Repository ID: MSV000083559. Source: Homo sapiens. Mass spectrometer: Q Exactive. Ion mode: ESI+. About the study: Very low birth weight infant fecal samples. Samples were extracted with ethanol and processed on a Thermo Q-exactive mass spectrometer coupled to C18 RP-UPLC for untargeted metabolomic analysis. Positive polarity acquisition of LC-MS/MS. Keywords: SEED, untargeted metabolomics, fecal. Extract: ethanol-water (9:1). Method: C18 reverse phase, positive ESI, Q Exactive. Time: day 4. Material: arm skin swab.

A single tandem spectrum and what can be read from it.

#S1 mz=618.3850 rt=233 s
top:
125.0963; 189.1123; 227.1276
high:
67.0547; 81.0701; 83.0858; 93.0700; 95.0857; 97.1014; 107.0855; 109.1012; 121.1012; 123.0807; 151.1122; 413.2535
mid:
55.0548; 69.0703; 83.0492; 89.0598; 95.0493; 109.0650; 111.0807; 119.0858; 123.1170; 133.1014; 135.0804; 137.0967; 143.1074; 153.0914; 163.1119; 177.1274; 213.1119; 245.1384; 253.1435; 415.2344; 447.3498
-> Tentative composition C31H56NO11+.
Fragment ions: 55.0548 C4H7+; 67.0547 C5H7+; 69.0703 C5H9+; 81.0701 C6H9+; 83.0492 C5H7O+; 83.0858 C6H11+; 89.0598 C4H9O2+; 93.0700 C7H9+; 95.0493 C6H7O+; 95.0857 C7H11+; 97.1014 C7H13+; 107.0855 C8H11+; 109.0650 C7H9O+; 109.1012 C8H13+; 111.0807 C7H11O+; 119.0858 C9H11+; 123.1170 C9H15+; 133.1014 C10H13+; 135.0804 C9H11O+; 137.0967 C9H13O+; 143.1074 C8H15O2+; 151.1122 C10H15O+; 153.0914 C9H13O2+; 163.1119 C11H15O+; 177.1274 C12H17O+; 189.1123 C9H17O4+; 213.1119 C11H17O4+; 227.1276 C12H19O4+; 245.1384 C12H21O5+; 253.1435 C14H21O4+; 413.2535 C22H37O7+; 415.2344 C21H35O8+; 447.3498 C28H47O4+
